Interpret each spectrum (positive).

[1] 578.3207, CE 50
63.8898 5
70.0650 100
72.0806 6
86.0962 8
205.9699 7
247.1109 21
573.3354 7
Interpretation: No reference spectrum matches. No confident formula. Low-mass fragments fit 86.0962 C5H12N+, 72.0806 C4H10N+, 70.0650 C4H8N+. Commonly read as 70.0650 (proline immonium), though other structures fit. Retention 6.0 min.

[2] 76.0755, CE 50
41.0385 12 C3H5+ (H2O + NH3 lost)
43.0416 4
58.0651 100 C3H8N+ (H2O lost)
76.0756 14 C3H10NO+ precursor
Interpretation: Likely 1-Amino-2-propanol, CC(O)CN (C3H9NO, [M+H]+). Likely class: Organonitrogen compounds. (p = 0.71). Retention 6.0 min.
Structure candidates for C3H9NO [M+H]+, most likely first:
  0.71 1-Amino-2-propanol, CC(O)CN
  0.03 Alaninol, CC(N)CO
  0.26 not listed

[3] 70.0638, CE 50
41.0385 1 C3H5+ (CH3N lost)
43.0542 1 C3H7+ (HCN lost)
68.0494 1
70.0650 100 C4H8N+ precursor
Interpretation: Tentative composition C4H8N+. (p = 0.88). Retention 6.0 min.

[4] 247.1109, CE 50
70.0650 100 C4H8N+
247.1111 2 C10H19N2O3S+ precursor
Interpretation: Tentatively Methionylproline, CSCCC(N)C(=O)N1CCCC1C(=O)O or a related isomer (C10H18N2O3S, [M+H]+). Likely class: Carboxylic acids and derivatives. A better scan would help confirm this. (p = 0.68). Retention 6.0 min.
Structure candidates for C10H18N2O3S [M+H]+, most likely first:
  0.68 Methionylproline, CSCCC(N)C(=O)N1CCCC1C(=O)O
  0.04 Prolyl-Methionine, CSCCC(NC(=O)C1CCCN1)C(=O)O
  0.28 not listed

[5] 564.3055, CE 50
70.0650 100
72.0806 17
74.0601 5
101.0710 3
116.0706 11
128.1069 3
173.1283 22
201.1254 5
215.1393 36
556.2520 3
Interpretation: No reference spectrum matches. Ranked ion formulas (unconfirmed): C32H42N3O6+ (score 0.10, explains 96%). Low-mass fragments fit 173.1283 C8H17N2O2+, 116.0706 C5H10NO2+, 72.0806 C4H10N+, 70.0650 C4H8N+. Commonly read as 70.0650 (proline immonium), though other structures fit. Retention 6.0 min.

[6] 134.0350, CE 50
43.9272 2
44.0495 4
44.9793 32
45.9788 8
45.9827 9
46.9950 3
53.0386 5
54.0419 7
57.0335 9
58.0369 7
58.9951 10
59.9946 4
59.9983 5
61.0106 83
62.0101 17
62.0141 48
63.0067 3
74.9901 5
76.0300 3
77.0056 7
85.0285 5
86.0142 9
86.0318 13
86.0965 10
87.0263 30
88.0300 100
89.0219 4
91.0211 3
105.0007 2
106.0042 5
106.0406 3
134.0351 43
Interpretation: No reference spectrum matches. No confident formula. Losses from the precursor: CH2O2 to 88.0300, CH4S to 86.0318. Low-mass fragments fit 85.0285 C4H5O2+, 57.0335 C3H5O+, 53.0386 C4H5+. Retention 6.0 min.

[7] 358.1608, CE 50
69.0699 9 C5H9+
70.0650 100 C4H8N+
71.0682 17
72.0808 5 C4H10N+
73.0397 5 C2H5N2O+
84.0443 26 C4H6NO+
84.0808 3
85.0395 34 C3H5N2O+
86.0962 33 C5H12N+
87.0997 6
96.0811 7 C6H10N+
97.0399 3
102.0550 23 C4H8NO2+
111.8477 3
113.0347 6 C4H5N2O2+
113.1074 18 C6H13N2+
127.0865 12 C6H11N2O+
128.0905 4
130.0503 7 C5H8NO3+
139.0497 12 C6H7N2O2+
141.1021 61 C7H13N2O+
148.0608 11 C5H10NO4+
155.0816 5 C7H11N2O2+
167.0453 5 C7H7N2O3+
169.0978 6 C8H13N2O2+
181.0623 3
183.1494 7 C10H19N2O+
187.1080 16 C8H15N2O3+
188.1106 15
209.0561 9 C9H9N2O4+
211.1077 38 C10H15N2O3+
211.1310 4
227.0657 4 C9H11N2O5+
244.1293 3
245.1336 5
299.2013 3
Interpretation: Tentative composition C15H24N3O7+. Likely class: Carboxylic acids and derivatives. (p = 0.73). Retention 6.0 min.

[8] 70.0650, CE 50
41.0385 1 C3H5+ (CH3N lost)
43.0541 1 C3H7+ (HCN lost)
68.0494 1
70.0651 100 C4H8N+ precursor
Interpretation: The ion is C4H8N+. Possibly formed in the source. (p = 0.99). Retention 6.0 min.

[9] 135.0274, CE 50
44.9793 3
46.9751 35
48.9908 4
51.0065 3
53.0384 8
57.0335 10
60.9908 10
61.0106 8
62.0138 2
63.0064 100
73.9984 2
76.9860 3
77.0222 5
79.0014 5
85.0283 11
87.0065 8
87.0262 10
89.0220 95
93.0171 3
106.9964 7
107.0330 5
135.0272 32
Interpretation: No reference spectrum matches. No confident formula. Losses from the precursor: CH2O2 to 89.0220. Low-mass fragments fit 85.0283 C4H5O2+, 57.0335 C3H5O+. Retention 6.0 min.

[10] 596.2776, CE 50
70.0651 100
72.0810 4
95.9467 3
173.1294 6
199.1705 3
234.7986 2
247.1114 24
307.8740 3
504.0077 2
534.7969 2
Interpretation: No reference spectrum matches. Ranked ion formulas (unconfirmed): C33H43NO7P+ (score 0.26, explains 59%). Low-mass fragments fit 70.0651 C4H8N+. Commonly read as 70.0651 (proline immonium), though other structures fit. Retention 6.0 min.

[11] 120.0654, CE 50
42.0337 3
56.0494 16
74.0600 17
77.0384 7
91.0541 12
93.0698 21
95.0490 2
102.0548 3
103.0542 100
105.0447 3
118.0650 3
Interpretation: The ion is C4H10NO3+. The spectrum may be mixed. Retention 6.0 min.

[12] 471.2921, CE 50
56.0493 2
69.0699 5 C5H9+
70.0651 100 C4H8N+
86.0964 39 C5H12N+
98.0603 4
112.1120 6 C7H14N+
148.0609 2
183.1492 28 C10H19N2O+
211.1445 13 C11H19N2O2+
253.1660 4
261.1452 5 C11H21N2O5+
314.2187 9 C14H28N5O3+
358.1973 7 C16H28N3O6+
427.3016 3
Interpretation: Tentative composition C21H39N6O6+. (p = 0.53) The spectrum may be mixed. Retention 6.0 min.

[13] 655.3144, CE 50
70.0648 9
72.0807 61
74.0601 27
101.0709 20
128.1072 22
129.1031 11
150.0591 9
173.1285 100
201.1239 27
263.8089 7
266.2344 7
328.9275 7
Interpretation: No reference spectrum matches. No confident formula. Low-mass fragments fit 173.1285 C8H17N2O2+, 128.1072 C7H14NO+, 101.0709 C4H9N2O+, 74.0601 C3H8NO+, 72.0807 C4H10N+, 70.0648 C4H8N+. Retention 6.0 min.

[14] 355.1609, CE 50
70.0650 100 C4H8N+
84.0444 7 C4H6NO+
131.8415 2
161.9883 3
187.1074 10 C8H15N2O3+
266.1153 3
292.0721 3
Interpretation: Ion C15H23N4O6+, likely [M+H]+ of C15H22N4O6; structure open. (p = 0.88). Retention 6.0 min.
Structure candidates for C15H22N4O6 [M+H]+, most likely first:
  0.14 CC(NC(=O)C1CCCN1C(=O)CNC(=O)C1CCC(=O)N1)C(=O)O (in silico)
  0.04 Pglu-glu-pro-amide, NC(=O)C1CCCN1C(=O)C(CCC(=O)O)NC(=O)C1CCC(=O)N1
  0.82 not listed

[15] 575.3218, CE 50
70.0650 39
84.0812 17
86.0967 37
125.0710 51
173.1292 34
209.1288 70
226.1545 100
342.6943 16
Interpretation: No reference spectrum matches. No confident formula. Low-mass fragments fit 125.0710 C6H9N2O+, 86.0967 C5H12N+, 84.0812 C5H10N+, 70.0650 C4H8N+. Commonly read as 86.0967 (leucine or isoleucine immonium), 84.0812 (lysine or pipecolate immonium), 70.0650 (proline immonium), though other structures fit. Retention 6.1 min.

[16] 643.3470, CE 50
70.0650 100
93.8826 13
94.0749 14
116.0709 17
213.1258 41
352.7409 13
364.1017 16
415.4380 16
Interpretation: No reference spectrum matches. No confident formula. Low-mass fragments fit 116.0709 C5H10NO2+, 70.0650 C4H8N+. Commonly read as 70.0650 (proline immonium), though other structures fit. Retention 6.1 min.

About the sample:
Organism: Escherichia coli
MS platform: Thermo Orbitrap Exploris 240
Strain: clinical isolate
Material: culture supernatant
Time: 2 h
Dose: 4x MIC
Project: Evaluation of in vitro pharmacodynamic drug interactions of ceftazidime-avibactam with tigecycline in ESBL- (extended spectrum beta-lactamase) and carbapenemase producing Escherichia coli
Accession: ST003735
